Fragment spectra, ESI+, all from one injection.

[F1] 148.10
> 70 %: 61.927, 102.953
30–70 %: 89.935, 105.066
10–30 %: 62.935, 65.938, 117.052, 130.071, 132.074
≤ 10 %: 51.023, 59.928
Likely inorganic or metal-containing ion. A better scan would help confirm this. Retention 17.6 min.

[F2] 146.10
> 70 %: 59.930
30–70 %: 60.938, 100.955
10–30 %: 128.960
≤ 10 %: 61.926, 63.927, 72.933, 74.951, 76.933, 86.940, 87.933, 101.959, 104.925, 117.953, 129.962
Likely inorganic or metal-containing ion. Retention 17.6 min.

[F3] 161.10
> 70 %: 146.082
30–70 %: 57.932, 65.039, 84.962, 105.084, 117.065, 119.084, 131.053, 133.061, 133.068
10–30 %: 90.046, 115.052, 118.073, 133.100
No annotation. Retention 17.6 min.

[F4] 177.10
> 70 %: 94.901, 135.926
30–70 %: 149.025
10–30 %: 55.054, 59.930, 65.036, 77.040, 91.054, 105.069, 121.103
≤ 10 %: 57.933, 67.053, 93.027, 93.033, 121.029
Small ions: 55.054 C4H7+. Retention 17.6 min.

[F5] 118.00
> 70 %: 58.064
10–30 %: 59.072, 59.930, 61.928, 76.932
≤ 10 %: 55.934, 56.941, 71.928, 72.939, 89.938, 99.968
Likely inorganic or metal-containing ion. A better scan would help confirm this. Retention 17.6 min.

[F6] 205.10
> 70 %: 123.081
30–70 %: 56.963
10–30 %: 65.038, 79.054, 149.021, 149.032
Small ions: 79.054 C6H7+, 65.038 C5H5+. Retention 17.6 min.

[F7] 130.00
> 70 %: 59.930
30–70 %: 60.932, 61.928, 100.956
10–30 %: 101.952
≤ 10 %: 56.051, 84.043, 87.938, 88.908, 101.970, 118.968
Likely inorganic or metal-containing ion. Retention 17.6 min.

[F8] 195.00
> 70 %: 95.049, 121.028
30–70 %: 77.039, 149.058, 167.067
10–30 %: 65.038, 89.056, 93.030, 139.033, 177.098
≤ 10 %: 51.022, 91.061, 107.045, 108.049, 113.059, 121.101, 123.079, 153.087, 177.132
Small ions: 121.028 C7H5O2+. Retention 17.6 min.

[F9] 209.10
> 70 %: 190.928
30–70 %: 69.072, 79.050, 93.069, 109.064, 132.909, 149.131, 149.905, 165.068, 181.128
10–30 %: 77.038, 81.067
Likely inorganic or metal-containing ion. A better scan would help confirm this. Retention 17.6 min.

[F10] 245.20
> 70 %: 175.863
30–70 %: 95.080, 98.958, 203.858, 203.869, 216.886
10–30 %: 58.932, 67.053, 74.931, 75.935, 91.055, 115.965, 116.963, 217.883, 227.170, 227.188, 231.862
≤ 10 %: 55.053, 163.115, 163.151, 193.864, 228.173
Likely inorganic or metal-containing ion. A better scan would help confirm this. Retention 17.6 min.

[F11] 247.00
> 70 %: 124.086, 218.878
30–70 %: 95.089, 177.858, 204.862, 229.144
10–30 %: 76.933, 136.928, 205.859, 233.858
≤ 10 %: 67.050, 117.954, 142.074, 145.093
Likely inorganic or metal-containing ion. A better scan would help confirm this. Retention 17.6 min.

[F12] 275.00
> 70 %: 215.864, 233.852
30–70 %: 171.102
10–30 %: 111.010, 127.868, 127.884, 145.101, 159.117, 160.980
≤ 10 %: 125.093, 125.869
Likely inorganic or metal-containing ion. Retention 17.6 min.

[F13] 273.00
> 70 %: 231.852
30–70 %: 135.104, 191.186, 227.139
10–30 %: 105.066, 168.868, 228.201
Likely inorganic or metal-containing ion. A better scan would help confirm this. Retention 17.6 min.

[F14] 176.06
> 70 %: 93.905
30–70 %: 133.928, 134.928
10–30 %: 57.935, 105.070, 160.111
Likely inorganic or metal-containing ion. A better scan would help confirm this. Retention 17.6 min.

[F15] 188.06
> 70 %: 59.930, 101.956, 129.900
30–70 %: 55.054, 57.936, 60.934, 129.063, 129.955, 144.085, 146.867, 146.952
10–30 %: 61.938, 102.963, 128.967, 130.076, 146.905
Likely inorganic or metal-containing ion. A better scan would help confirm this. Retention 17.6 min.

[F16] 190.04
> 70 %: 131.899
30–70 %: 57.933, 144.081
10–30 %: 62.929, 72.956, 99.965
Likely inorganic or metal-containing ion. A better scan would help confirm this. Retention 17.6 min.

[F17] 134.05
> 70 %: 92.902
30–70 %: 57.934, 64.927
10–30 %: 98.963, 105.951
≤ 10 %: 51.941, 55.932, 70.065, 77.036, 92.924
Likely inorganic or metal-containing ion. Retention 17.6 min.

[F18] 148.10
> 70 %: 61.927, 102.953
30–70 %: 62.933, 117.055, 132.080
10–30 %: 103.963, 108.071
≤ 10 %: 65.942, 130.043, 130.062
Likely inorganic or metal-containing ion. Retention 17.6 min.

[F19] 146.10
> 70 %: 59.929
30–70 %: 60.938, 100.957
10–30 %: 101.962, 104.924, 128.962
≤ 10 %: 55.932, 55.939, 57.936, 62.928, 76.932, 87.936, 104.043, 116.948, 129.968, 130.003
Likely inorganic or metal-containing ion. Retention 17.6 min.

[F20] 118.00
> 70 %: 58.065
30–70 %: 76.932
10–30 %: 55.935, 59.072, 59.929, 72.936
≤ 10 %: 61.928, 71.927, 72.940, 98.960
Likely inorganic or metal-containing ion. A better scan would help confirm this. Retention 17.6 min.

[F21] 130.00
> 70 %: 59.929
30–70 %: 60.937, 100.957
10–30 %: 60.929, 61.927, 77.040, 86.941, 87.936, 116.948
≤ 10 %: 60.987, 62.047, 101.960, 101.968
Likely inorganic or metal-containing ion. Retention 17.6 min.

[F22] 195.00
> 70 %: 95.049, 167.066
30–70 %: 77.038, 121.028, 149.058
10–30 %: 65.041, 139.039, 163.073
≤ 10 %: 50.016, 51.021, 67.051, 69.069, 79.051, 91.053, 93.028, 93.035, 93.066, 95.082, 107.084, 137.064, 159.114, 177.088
No confident match or formula. Retention 17.6 min.

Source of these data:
Species: Mus musculus
Mass spectrometer: ABI Sciex 5600 TripleTOF
Material: serum
Genotype: wild type
Treatment: none (chow diet)
Sample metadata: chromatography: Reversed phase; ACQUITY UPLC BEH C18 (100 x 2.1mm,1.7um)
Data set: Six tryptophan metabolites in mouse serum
